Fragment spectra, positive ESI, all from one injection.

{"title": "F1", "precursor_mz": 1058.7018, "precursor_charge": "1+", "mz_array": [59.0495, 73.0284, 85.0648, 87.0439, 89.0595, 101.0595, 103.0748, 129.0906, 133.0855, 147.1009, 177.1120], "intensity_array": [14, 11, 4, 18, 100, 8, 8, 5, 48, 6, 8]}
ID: Fragments with one fitting formula: 147.1009 C7H15O3+, 133.0855 C6H13O3+, 103.0748 C5H11O2+, 101.0595 C5H9O2+, 89.0595 C4H9O2+, 87.0439 C4H7O2+, 73.0284 C3H5O2+, 59.0495 C3H7O+. RT = 6.2 min

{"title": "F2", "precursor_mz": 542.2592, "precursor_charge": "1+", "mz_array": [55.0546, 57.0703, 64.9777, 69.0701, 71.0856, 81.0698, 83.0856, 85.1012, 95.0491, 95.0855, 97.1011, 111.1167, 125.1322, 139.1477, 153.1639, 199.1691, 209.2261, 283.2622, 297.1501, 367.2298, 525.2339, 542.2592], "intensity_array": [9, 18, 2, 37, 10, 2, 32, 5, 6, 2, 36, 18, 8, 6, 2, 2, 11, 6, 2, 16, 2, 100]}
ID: Fragments with one fitting formula: 153.1639 C11H21+, 139.1477 C10H19+, 125.1322 C9H17+, 111.1167 C8H15+, 97.1011 C7H13+, 95.0855 C7H11+, 95.0491 C6H7O+, 85.1012 C6H13+, 83.0856 C6H11+, 81.0698 C6H9+, 71.0856 C5H11+, 69.0701 C5H9+, 55.0546 C4H7+. Candidate ion formulas, none certain: C26H40NO11+ 0.41. RT = 10.4 min

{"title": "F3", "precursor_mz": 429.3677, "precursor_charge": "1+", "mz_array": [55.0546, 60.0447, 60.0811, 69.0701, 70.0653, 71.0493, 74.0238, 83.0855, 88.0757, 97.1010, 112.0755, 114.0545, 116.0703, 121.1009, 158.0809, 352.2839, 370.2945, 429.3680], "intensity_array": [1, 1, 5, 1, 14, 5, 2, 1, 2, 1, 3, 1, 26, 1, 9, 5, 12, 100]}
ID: Best ion formula, uncertain: C24H49N2O4+. Class: Carboxylic acids and derivatives. RT = 8.3 min.
Peak assignments: 60.0811 C3H10N+ | 69.0701 C5H9+ | 70.0653 C4H8N+ | 71.0493 C4H7O+ | 74.0238 C2H4NO2+ | 83.0855 C6H11+ | 88.0757 C4H10NO+ | 112.0755 C6H10NO+ | 116.0703 C5H10NO2+ | 158.0809 C7H12NO3+ | 352.2839 C21H38NO3+ (loss of C3H11NO) | 370.2945 C21H40NO4+ (loss of C3H9N) | 429.3680 C24H49N2O4+ precursor

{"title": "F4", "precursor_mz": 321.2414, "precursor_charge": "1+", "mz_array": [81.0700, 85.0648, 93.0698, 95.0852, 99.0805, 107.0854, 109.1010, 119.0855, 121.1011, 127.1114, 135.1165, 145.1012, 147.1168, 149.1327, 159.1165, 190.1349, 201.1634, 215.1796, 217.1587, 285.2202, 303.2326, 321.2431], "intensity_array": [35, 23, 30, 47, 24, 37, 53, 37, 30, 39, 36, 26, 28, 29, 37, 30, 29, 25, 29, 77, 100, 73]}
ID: Ion C20H33O3+, likely [M+H]+ of C20H32O3; structure open. Class: Prenol lipids. RT = 6.7 min.
Peak assignments: 81.0700 C6H9+ | 85.0648 C5H9O+ | 93.0698 C7H9+ | 95.0852 C7H11+ | 99.0805 C6H11O+ | 107.0854 C8H11+ | 109.1010 C8H13+ | 119.0855 C9H11+ | 121.1011 C9H13+ | 127.1114 C8H15O+ | 135.1165 C10H15+ | 145.1012 C11H13+ | 147.1168 C11H15+ | 149.1327 C11H17+ | 159.1165 C12H15+ | 190.1349 C13H18O+• | 201.1634 C15H21+ | 215.1796 C16H23+ | 217.1587 C15H21O+ | 285.2202 C20H29O+ (loss of 2 H2O) | 321.2431 C20H33O3+ precursor

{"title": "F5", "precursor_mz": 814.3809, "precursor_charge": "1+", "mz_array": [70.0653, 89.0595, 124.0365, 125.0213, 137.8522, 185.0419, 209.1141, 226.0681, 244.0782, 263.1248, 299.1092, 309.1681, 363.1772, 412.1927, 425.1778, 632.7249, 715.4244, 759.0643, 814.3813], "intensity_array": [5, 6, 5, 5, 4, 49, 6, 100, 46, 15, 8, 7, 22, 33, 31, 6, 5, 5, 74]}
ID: Fragments with one fitting formula: 89.0595 C4H9O2+, 70.0653 C4H8N+. RT = 6.6 min

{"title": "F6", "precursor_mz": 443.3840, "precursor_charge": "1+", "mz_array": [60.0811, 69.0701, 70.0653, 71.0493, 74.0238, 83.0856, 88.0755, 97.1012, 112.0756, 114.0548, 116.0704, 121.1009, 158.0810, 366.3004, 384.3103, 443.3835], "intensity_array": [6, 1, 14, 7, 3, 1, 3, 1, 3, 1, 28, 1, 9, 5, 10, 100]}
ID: Losses from the precursor: C3H9N to 384.3103. Fragments with one fitting formula: 158.0810 C7H12NO3+, 116.0704 C5H10NO2+, 112.0756 C6H10NO+, 88.0755 C4H10NO+, 74.0238 C2H4NO2+, 71.0493 C4H7O+, 70.0653 C4H8N+. Candidate ion formulas, none certain: C25H51N2O4+ 0.34. RT = 8.8 min

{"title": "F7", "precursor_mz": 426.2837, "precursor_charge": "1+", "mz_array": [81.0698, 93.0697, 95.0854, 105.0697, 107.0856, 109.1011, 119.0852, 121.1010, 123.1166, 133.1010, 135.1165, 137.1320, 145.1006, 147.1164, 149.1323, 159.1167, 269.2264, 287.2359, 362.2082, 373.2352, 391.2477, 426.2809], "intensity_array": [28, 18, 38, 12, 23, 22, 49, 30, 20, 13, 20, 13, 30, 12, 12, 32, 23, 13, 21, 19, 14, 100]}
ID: Losses from the precursor: H2O + NH3 to 391.2477. Candidate ion formulas, none certain: C23H40NO6+ 0.83. Under C23H40NO6+: main product ions: 391.2477 C23H35O5+, 287.2359 C20H31O+, 269.2264 C20H29+, 159.1167 C12H15+, 149.1323 C11H17+, 147.1164 C11H15+, 145.1006 C11H13+, 137.1320 C10H17+, 135.1165 C10H15+, 133.1010 C10H13+, 123.1166 C9H15+, 121.1010 C9H13+, 119.0852 C9H11+, 109.1011 C8H13+, 107.0856 C8H11+, 105.0697 C8H9+, 95.0854 C7H11+, 93.0697 C7H9+, 81.0698 C6H9+. RT = 7.3 min

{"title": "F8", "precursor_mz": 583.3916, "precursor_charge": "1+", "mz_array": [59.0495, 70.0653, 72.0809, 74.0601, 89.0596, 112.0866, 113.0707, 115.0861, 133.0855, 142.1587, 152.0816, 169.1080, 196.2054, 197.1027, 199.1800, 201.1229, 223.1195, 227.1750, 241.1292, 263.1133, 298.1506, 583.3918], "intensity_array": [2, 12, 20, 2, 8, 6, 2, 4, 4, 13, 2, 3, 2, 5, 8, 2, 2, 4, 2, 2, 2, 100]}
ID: Fragments with one fitting formula: 169.1080 C7H13N4O+, 152.0816 C7H10N3O+, 142.1587 C9H20N+, 133.0855 C6H13O3+, 115.0861 C5H11N2O+, 113.0707 C5H9N2O+, 112.0866 C5H10N3+, 89.0596 C4H9O2+, 74.0601 C3H8NO+, 72.0809 C4H10N+, 70.0653 C4H8N+. RT = 6.4 min

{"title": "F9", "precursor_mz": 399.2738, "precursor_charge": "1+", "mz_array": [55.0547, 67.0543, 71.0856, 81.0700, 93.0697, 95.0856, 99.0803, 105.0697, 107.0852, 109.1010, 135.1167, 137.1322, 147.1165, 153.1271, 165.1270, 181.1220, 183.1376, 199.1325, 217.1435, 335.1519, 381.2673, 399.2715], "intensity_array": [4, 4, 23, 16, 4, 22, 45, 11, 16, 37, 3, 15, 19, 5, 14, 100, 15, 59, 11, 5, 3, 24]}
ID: Ion C22H39O6+, likely [M+H]+ of C22H38O6; structure open. RT = 8.7 min.
Chance of each structure for C22H38O6 [M+H]+: CCC(O)CC1CCC(C(C)C(=O)OC(CC)CC2CCC(C(C)C=O)O2)O1 (in silico), p=0.14 | CC=CC1OC(=O)C(C)C(O)C(C)C(O)C(C)CC(C)C(=O)C(C)C(O)C1C, p=0.13 | something else, p=0.73
Peak assignments: 71.0856 C5H11+ | 81.0700 C6H9+ | 95.0856 C7H11+ | 99.0803 C6H11O+ | 105.0697 C8H9+ | 107.0852 C8H11+ | 109.1010 C8H13+ | 137.1322 C10H17+ | 147.1165 C11H15+ | 153.1271 C10H17O+ | 165.1270 C11H17O+ | 181.1220 C11H17O2+ | 183.1376 C11H19O2+ | 199.1325 C11H19O3+ | 217.1435 C11H21O4+ | 399.2715 C22H39O6+ precursor

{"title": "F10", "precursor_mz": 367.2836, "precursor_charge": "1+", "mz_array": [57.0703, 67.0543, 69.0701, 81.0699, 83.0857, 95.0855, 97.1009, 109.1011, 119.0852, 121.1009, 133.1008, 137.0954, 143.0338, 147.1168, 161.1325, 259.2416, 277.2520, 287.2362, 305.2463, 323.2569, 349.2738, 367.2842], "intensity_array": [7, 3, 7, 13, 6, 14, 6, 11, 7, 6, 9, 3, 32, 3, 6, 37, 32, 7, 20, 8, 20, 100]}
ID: Losses from the precursor: H2O to 349.2738. Fragments with one fitting formula: 161.1325 C12H17+, 147.1168 C11H15+, 143.0338 C6H7O4+, 137.0954 C9H13O+, 133.1008 C10H13+, 121.1009 C9H13+, 119.0852 C9H11+, 109.1011 C8H13+, 97.1009 C7H13+, 95.0855 C7H11+, 83.0857 C6H11+, 81.0699 C6H9+, 69.0701 C5H9+, 67.0543 C5H7+. RT = 10.2 min

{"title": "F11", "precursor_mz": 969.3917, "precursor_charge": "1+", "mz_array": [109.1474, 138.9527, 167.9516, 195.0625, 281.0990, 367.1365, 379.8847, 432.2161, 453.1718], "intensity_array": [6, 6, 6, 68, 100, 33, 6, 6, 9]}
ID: Ion C44H66NaO22+, likely [M+Na]+ of C44H66O22; structure open. RT = 9.5 min.
Chance of each structure for C44H66O22 [M+Na]+: CC1CC(=O)OC(C)CC(=O)OC(C)CC(=O)OC(C)CC(=O)OC(C)CC(=O)OC(C)CC(=O)OC(C)CC(=O)OC(C)CC(=O)OC(C)CC(=O)OC(C)CC(=O)OC(C)CC(=O)O1 (in silico), p=0.20 | something else, p=0.80
Peak assignments: 195.0625 C8H12NaO4+ | 281.0990 C12H18NaO6+ | 367.1365 C16H24NaO8+ | 453.1718 C20H30NaO10+

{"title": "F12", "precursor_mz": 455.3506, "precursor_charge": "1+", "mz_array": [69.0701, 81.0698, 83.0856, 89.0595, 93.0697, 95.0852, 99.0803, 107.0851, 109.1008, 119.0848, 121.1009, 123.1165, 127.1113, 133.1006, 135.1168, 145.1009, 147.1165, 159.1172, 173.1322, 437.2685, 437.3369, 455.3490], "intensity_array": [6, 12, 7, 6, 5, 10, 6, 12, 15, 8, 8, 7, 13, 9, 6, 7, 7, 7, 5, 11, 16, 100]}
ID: The ion is C30H47O3+. RT = 6.6 min.
Peak assignments: 69.0701 C5H9+ | 81.0698 C6H9+ | 83.0856 C6H11+ | 93.0697 C7H9+ | 95.0852 C7H11+ | 99.0803 C6H11O+ | 107.0851 C8H11+ | 109.1008 C8H13+ | 119.0848 C9H11+ | 121.1009 C9H13+ | 123.1165 C9H15+ | 127.1113 C8H15O+ | 133.1006 C10H13+ | 135.1168 C10H15+ | 145.1009 C11H13+ | 147.1165 C11H15+ | 159.1172 C12H15+ | 173.1322 C13H17+ | 455.3490 C30H47O3+ precursor

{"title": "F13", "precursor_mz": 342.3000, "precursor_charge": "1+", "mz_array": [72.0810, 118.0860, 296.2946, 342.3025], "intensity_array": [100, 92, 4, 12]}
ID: [M+H]+ of C20H39NO3; a weak lead is 2-(pentadecanoylamino)pentanoic acid, CCCCCCCCCCCCCCC(=O)NC(CCC)C(=O)O or something close to it. Class: Carboxylic acids and derivatives. RT = 10.1 min.
Chance of each structure for C20H39NO3 [M+H]+: 2-(pentadecanoylamino)pentanoic acid, CCCCCCCCCCCCCCC(=O)NC(CCC)C(=O)O, p=0.35 | something else, p=0.65
Peak assignments: 72.0810 C4H10N+ | 118.0860 C5H12NO2+ | 296.2946 C19H38NO+ (loss of CH2O2) | 342.3025 C20H40NO3+ precursor

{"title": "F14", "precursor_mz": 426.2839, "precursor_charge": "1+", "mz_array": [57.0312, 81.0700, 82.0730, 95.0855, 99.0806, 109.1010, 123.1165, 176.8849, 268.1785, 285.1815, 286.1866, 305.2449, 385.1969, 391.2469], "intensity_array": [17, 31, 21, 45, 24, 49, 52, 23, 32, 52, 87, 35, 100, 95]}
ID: The ion is C23H40NO6+. Another ion of the same compound would help confirm this. RT = 7.9 min

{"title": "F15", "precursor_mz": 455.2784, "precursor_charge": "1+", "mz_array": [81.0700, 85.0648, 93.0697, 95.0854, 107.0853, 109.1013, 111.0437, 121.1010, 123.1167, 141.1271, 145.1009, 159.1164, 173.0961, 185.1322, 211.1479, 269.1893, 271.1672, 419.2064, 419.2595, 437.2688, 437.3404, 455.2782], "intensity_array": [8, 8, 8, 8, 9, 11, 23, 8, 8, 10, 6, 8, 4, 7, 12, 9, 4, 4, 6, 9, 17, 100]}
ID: Best ion formula, uncertain: C28H39O5+. RT = 7.1 min.
Peak assignments: 81.0700 C6H9+ | 85.0648 C5H9O+ | 93.0697 C7H9+ | 95.0854 C7H11+ | 107.0853 C8H11+ | 109.1013 C8H13+ | 111.0437 C6H7O2+ | 121.1010 C9H13+ | 123.1167 C9H15+ | 141.1271 C9H17O+ | 145.1009 C11H13+ | 159.1164 C12H15+ | 173.0961 C12H13O+ | 185.1322 C14H17+ | 211.1479 C16H19+ | 269.1893 C19H25O+ | 437.2688 C28H37O4+ (loss of H2O) | 455.2782 C28H39O5+ precursor

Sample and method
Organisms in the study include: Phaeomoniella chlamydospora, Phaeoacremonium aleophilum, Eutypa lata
Acquired on: Q Exactive
Study design: Non-targeted metabolomics of extracts from cultures of grapevine trunk disease fungi, aimed at detecting siderophores. Runs include culture extracts, blanks and pooled QC samples.
Material: fungal culture extract
Project: Fungal Siderophores
MassIVE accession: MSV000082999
